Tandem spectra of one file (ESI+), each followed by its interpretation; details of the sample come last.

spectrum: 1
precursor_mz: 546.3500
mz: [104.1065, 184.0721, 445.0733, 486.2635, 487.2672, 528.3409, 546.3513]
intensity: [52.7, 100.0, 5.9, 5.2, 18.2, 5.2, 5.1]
ann: ["C5H14NO+", "C5H15NO4P+", null, null, null, "C28H51NO6P+ (loss of H2O)", "C28H53NO7P+ (precursor)"]
Annotation: Probably LPC 20:3, C28H52NO7P, as [M+H]+. Retention time: 1024 s.

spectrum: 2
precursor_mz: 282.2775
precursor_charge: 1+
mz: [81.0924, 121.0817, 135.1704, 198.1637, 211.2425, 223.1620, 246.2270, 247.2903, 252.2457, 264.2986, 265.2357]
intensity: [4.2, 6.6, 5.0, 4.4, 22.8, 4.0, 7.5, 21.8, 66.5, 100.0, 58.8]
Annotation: Ion formula probably C18H36NO+. Much of the strong signal is not assigned to this ion. Retention time: 1033 s.

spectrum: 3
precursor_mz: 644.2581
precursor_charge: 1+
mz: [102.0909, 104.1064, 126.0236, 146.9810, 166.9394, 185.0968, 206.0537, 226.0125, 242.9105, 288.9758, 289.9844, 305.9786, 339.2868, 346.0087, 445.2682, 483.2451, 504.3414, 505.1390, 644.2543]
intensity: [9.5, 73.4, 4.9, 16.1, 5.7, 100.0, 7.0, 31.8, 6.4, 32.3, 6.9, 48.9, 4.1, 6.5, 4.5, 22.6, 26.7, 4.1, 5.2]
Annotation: Low-mass fragments fit 104.1064 C5H14NO+, 102.0909 C5H12NO+. Formula: undetermined. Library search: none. Retention time: 1033 s.

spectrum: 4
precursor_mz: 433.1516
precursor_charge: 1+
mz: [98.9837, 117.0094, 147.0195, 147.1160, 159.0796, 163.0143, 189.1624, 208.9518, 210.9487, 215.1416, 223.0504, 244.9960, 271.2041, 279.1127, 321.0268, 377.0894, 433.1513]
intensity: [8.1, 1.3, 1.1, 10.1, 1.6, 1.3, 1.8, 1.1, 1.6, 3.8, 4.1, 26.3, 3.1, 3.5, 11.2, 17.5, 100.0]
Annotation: Precursor loses C4H8 to 377.0894. Low-mass fragments fit 147.1160 C11H15+. Formula: undetermined. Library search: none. Retention time: 1047 s.

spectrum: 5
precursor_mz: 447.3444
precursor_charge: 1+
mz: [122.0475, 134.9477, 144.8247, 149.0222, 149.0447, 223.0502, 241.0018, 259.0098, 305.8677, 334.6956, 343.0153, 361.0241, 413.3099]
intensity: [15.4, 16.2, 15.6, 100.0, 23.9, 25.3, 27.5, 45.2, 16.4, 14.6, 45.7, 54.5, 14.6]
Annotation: [M+H]+ of C28H46O4; a weak lead is Didecyl phthalate, CCCCCCCCCCOC(=O)c1ccccc1C(=O)OCCCCCCCCCC or something close to it. Retention time: 1052 s.

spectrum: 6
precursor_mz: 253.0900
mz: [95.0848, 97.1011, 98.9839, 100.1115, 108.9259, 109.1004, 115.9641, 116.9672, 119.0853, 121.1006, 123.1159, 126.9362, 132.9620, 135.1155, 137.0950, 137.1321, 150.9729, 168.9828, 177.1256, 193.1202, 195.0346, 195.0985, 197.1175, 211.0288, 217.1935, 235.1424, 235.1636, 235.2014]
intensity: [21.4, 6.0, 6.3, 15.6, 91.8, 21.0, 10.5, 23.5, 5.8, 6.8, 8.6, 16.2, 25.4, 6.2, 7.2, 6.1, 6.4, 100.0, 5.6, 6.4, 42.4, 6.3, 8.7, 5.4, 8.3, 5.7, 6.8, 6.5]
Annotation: Low-mass fragments fit 123.1159 C9H15+, 121.1006 C9H13+, 119.0853 C9H11+, 109.1004 C8H13+, 97.1011 C7H13+, 95.0848 C7H11+. Formula: undetermined. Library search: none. Retention time: 1072 s.

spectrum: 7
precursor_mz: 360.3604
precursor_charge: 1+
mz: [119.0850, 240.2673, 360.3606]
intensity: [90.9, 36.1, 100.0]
ann: ["C9H11+", "C16H34N+ (loss of C9H12)", "C25H46N+ (precursor)"]
Annotation: [M]+ of C25H46N; a weak lead is (4-ethylphenyl)methyl-dimethyl-tetradecylazanium, CCCCCCCCCCCCCC[N+](C)(C)Cc1ccc(CC)cc1 or something close to it. Retention time: 1087 s.
Candidates for C25H46N [M]+, with the chance of each: (4-ethylphenyl)methyl-dimethyl-tetradecylazanium, CCCCCCCCCCCCCC[N+](C)(C)Cc1ccc(CC)cc1 0.37; something else 0.63

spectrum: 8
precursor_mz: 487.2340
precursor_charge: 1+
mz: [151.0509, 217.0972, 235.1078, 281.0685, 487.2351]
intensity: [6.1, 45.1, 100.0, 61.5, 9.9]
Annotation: Tentative formulas, best first: C24H41O6P2+ 0.82. The first would be C24H40O6P2 as [M+H]+. Assuming C24H41O6P2+: fragments: 281.0685 C10H19O5P2+, 217.0972 C10H18O3P+, 151.0509 C5H12O3P+. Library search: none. Retention time: 1095 s.

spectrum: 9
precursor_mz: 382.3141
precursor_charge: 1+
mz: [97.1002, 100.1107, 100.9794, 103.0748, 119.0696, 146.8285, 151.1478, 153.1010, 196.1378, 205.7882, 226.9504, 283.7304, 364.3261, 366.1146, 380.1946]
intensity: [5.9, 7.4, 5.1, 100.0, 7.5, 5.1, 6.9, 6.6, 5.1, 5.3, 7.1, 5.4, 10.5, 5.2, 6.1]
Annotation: Low-mass fragments fit 151.1478 C11H19+, 119.0696 C5H11O3+, 103.0748 C5H11O2+, 97.1002 C7H13+. Formula: undetermined. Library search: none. Retention time: 1098 s.

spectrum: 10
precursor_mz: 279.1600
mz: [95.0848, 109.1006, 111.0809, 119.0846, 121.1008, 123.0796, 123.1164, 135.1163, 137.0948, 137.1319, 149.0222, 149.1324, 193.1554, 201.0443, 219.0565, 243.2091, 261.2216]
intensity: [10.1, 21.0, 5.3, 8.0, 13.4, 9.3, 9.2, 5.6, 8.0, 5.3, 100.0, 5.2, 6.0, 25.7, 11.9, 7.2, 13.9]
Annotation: Low-mass fragments fit 137.1319 C10H17+, 135.1163 C10H15+, 123.1164 C9H15+, 123.0796 C8H11O+, 121.1008 C9H13+, 119.0846 C9H11+, 109.1006 C8H13+, 95.0848 C7H11+. Tentative formulas, best first: C13H27O4S+ 0.41. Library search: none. Retention time: 1122 s.

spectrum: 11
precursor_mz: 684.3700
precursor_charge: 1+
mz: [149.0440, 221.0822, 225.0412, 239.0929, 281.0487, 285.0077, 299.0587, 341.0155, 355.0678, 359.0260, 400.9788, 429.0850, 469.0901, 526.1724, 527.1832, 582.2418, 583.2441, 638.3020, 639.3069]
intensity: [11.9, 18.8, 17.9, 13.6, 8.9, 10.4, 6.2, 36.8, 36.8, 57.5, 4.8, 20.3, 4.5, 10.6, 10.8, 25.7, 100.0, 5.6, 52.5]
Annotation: Reads as siloxane background ion. Retention time: 1178 s.

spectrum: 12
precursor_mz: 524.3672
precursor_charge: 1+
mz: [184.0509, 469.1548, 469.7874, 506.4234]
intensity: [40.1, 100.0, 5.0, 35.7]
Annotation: Ion formula probably C26H55NO7P+. Much of the strong signal is not assigned to this ion. Retention time: 1210 s.

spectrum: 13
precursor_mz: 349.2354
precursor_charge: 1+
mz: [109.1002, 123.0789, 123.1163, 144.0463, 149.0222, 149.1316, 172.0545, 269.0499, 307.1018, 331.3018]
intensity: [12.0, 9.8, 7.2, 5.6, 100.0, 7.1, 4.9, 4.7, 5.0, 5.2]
ann: ["C8H13+", "C8H11O+", "C9H15+", null, "C8H5O3+", "C11H17+", null, null, null, null]
Annotation: Likely formula C21H32O4 ([M+H]+, ion C21H33O4+). Retention time: 1262 s.

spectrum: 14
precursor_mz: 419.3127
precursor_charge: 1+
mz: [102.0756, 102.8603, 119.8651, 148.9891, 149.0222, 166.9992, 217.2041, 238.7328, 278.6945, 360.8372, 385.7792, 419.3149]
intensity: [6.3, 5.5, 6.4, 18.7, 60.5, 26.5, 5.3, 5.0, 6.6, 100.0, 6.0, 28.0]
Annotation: Ion formula probably C26H43O4+. Retention time: 1271 s.

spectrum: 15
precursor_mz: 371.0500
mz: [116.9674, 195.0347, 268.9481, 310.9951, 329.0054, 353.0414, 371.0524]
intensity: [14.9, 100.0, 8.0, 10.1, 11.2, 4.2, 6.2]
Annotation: Reads as metal adduct ion. This scan alone may not settle the call. Retention time: 1283 s.

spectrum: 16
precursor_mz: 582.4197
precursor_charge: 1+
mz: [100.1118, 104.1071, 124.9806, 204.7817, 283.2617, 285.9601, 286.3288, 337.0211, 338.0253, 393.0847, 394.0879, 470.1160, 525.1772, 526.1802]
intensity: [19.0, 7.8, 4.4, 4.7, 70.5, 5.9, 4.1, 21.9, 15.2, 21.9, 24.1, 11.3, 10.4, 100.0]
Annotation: Low-mass fragments fit 104.1071 C5H14NO+, 100.1118 C6H14N+. Formula: undetermined. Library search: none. Retention time: 1285 s.

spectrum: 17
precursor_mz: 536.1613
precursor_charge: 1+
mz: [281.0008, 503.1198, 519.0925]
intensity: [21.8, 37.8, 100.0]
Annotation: Reads as siloxane background ion. This scan alone may not settle the call. Retention time: 1296 s.

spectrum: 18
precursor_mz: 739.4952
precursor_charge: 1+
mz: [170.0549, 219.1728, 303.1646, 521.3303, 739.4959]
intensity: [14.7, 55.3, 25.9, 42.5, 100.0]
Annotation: Low-mass fragments fit 170.0549 C6H8N3O3+. Tentative formulas, best first: C42H67N4O7+ 0.12. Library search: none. Retention time: 1302 s.

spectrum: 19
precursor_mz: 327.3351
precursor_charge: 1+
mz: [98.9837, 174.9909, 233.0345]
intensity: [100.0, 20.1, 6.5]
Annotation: Ion formula probably C20H43N2O+. This spectrum alone may not be enough to confirm it. Retention time: 1308 s.

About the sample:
Organism: Mus musculus
Acquired on: LTQ Orbitrap Velos
Study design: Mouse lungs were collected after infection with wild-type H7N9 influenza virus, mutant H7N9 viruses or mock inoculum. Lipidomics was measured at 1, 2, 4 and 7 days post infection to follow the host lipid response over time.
Run details: method: lipidomics LC-MS/MS positive mode, LTQ Orbitrap Velos; treatment: mock infection (PBS); material: lung; time: 2 days
Project: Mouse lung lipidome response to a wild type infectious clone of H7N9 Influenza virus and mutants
